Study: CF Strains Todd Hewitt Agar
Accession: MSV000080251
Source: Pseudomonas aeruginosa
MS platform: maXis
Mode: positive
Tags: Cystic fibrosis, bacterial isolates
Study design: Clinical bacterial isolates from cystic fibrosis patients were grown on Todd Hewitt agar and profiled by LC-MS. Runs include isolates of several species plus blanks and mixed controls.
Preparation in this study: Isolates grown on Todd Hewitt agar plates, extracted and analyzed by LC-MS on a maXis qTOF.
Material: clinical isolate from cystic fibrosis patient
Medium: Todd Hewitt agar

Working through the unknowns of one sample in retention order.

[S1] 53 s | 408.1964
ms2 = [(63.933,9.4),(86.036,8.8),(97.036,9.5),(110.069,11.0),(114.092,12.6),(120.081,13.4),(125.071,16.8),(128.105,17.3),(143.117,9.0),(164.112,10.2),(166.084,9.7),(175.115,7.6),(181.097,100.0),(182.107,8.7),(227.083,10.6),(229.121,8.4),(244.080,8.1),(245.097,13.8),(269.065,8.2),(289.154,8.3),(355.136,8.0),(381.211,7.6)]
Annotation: Small ions: 120.081 C8H10N+, 114.092 C6H12NO+.

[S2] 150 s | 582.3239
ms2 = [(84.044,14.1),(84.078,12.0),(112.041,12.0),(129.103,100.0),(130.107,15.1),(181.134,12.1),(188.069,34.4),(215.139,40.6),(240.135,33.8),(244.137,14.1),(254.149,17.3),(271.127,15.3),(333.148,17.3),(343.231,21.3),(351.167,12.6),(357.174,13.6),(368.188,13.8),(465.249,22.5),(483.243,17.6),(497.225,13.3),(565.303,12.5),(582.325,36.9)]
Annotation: Likely formula C26H43N7O8 ([M+H]+, ion C26H44N7O8+). Class: Polypeptides. This scan alone may not settle the call. Estimated probability 0.90.
Assigned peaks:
582.325 C26H44N7O8+ (precursor)
483.243 C22H35N4O8+ (C4H9N3 lost)
368.188 C11H26N7O7+
351.167 C16H23N4O5+
271.127 C12H19N2O5+
254.149 C12H20N3O3+
240.135 C11H18N3O3+
215.139 C10H19N2O3+
181.134 C10H17N2O+
129.103 C6H13N2O+
84.044 C4H6NO+

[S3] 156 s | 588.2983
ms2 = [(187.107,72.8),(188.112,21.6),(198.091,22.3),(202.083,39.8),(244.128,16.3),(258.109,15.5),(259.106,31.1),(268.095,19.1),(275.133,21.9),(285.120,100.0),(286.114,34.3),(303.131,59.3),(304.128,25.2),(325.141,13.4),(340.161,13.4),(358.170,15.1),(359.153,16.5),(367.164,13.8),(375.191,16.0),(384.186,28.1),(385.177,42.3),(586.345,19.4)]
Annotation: Likely formula C24H41N7O10 ([M+H]+, ion C24H42N7O10+). Class: Carboxylic acids and derivatives. This scan alone may not settle the call. Estimated probability 0.87.
Assigned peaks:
375.191 C20H27N2O5+
367.164 C21H23N2O4+
325.141 C15H21N2O6+
285.120 C11H17N4O5+
259.106 C14H15N2O3+
198.091 C13H12NO+
187.107 C8H15N2O3+

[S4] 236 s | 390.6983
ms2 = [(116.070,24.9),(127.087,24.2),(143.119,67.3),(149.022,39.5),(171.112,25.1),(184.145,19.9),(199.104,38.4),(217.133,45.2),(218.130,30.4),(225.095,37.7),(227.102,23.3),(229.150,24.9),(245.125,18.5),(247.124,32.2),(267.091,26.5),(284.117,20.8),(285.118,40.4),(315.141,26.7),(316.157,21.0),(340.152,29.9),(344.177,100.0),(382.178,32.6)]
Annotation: Small ions: 143.119 C7H15N2O+, 127.087 C6H11N2O+, 116.070 C5H10NO2+.

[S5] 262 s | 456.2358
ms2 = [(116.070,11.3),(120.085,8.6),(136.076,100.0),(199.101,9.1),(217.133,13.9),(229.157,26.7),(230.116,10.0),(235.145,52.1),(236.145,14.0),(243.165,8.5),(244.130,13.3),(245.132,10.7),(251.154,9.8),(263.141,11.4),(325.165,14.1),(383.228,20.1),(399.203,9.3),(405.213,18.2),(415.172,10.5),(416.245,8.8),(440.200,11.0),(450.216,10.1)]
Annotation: Small ions: 116.070 C5H10NO2+. Formula candidates: C19H39NO9P+ 0.35.

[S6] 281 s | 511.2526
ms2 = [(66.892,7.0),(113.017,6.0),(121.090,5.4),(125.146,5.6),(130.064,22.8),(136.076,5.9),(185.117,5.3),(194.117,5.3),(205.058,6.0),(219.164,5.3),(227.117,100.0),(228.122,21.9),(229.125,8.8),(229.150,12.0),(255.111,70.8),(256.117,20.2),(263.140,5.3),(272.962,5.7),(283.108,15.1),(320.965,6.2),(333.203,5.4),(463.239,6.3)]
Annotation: Likely formula C27H34N4O6 ([M+H]+, ion C27H35N4O6+). This scan alone may not settle the call. Estimated probability 0.86.
Assigned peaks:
283.108 C16H15N2O3+
263.140 C14H19N2O3+
255.111 C15H15N2O2+
227.117 C14H15N2O+
194.117 C11H16NO2+
185.117 C10H17O3+
136.076 C8H10NO+
130.064 C9H8N+

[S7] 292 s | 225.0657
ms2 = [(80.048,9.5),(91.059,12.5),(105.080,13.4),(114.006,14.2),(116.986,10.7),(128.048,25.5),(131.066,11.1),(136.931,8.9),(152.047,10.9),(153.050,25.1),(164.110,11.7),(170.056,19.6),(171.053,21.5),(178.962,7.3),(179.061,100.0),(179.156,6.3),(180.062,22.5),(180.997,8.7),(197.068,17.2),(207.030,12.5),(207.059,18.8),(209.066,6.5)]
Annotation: [M+H]+ of C13H8N2O2; best candidate, uncertain: phenazine-1-carboxylic acid, O=C(O)c1cccc2nc3ccccc3nc12.

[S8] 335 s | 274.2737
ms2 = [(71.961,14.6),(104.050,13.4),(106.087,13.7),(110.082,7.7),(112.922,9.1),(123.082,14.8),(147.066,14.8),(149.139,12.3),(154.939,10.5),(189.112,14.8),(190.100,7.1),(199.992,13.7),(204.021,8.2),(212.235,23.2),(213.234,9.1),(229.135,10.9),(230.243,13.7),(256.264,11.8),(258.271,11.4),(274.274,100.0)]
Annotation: Likely formula C16H35NO2 ([M+H]+, ion C16H36NO2+).

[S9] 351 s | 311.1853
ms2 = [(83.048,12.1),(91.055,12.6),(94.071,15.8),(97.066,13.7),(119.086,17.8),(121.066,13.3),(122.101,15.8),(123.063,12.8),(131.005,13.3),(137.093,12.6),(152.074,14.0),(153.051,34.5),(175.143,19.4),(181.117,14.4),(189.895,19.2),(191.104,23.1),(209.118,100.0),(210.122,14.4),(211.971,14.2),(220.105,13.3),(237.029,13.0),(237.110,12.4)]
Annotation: Best ion formula, uncertain: C17H27O5+. Much of the strong signal is not assigned to this ion.

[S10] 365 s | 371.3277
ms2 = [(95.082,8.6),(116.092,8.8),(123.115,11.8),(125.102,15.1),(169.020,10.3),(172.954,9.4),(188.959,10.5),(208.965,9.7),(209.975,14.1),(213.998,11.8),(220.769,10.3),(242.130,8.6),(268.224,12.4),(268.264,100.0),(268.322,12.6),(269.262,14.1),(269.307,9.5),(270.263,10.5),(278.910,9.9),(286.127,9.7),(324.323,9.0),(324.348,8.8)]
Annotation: The ion is C21H43N2O3+. This scan alone may not settle the call. Estimated probability 0.95.
Assigned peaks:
268.264 C17H34NO+
268.224 C16H30NO2+
123.115 C9H15+

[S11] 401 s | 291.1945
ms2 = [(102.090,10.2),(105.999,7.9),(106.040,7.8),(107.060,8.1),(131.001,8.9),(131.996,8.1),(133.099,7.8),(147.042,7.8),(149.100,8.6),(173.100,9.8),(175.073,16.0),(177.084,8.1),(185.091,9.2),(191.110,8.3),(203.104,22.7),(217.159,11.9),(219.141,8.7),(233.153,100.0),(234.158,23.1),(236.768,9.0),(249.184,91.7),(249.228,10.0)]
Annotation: Best ion formula, uncertain: C18H27O3+. Estimated probability 0.63.
Assigned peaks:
249.184 C16H25O2+ (C2H2O lost)
233.153 C15H21O2+ (C3H6O lost)
217.159 C15H21O+ (C3H6O2 lost)

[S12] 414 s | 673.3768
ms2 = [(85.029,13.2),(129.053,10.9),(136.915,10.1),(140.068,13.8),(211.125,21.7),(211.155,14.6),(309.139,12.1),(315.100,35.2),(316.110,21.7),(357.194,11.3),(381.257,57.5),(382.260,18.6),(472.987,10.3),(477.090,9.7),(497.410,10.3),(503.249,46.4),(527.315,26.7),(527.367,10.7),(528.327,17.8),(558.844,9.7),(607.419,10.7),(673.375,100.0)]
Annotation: Tentatively Rha-Rha-C10-C10, CCCCCCCC(CC(=O)O)OC(=O)CC(CCCCCCC)OC1OC(C)C(O)C(O)C1OC1OC(C)C(O)C(O)C1O or a related isomer (C32H58O13, [M+Na]+). Class: Fatty Acyls. This scan alone may not settle the call. Estimated probability 0.61.
Assigned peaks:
673.375 C32H58NaO13+ (precursor)
527.315 C26H48NaO9+
503.249 C24H39O11+
381.257 C20H38NaO5+
129.053 C4H10NaO3+
85.029 C4H5O2+
Candidates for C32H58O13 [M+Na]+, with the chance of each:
Rha-Rha-C10-C10, CCCCCCCC(CC(=O)O)OC(=O)CC(CCCCCCC)OC1OC(C)C(O)C(O)C1OC1OC(C)C(O)C(O)C1O 0.61
CCCCCCCC(CC(=O)O)OC(=O)CC(CCCCCCC)OC1OC(C)C(O)C(OC2OC(C)C(O)C(O)C2O)C1O 0.05
CCCCCCCC(CC(=O)O)OC(=O)CC(CCCCCCC)OC1(OC2OC(C)C(O)C(O)C2O)COC(C)C(O)C1O 0.05
CCCCCC(C)C(CC(=O)O)OC(=O)CC(OC1OC(C)C(O)C(O)C1OC1OC(C)C(O)C(O)C1O)C(C)CCCCC 0.04
not listed 0.25

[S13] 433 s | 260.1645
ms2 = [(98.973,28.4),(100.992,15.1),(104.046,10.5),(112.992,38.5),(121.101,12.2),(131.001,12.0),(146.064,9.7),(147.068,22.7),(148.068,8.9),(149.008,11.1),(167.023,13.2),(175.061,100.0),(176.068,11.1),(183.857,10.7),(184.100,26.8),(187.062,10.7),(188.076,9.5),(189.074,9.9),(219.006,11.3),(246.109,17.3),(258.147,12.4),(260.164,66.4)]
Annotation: Likely formula C16H21NO2 ([M+H]+, ion C16H22NO2+).

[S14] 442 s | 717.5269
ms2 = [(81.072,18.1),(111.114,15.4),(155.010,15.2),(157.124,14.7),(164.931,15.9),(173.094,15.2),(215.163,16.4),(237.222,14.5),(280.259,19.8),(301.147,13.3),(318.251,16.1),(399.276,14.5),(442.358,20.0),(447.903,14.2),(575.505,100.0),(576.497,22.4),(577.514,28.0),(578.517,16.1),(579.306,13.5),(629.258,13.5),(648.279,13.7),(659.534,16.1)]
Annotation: Best ion formula, uncertain: C39H75NO8P+. The selected precursor is its M+1 isotope peak.

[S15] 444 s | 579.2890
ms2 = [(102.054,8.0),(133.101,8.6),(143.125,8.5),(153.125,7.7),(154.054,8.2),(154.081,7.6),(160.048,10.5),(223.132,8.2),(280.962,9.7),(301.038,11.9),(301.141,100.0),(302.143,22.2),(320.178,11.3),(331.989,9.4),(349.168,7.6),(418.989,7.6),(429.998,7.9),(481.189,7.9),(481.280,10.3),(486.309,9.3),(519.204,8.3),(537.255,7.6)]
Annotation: Best ion formula, uncertain: C32H44NaO8+. This scan alone may not settle the call. Estimated probability 0.82.
Assigned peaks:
481.280 C26H41O8+ (C6H3Na lost)
223.132 C13H19O3+
153.125 C8H18NaO+
133.101 C10H13+
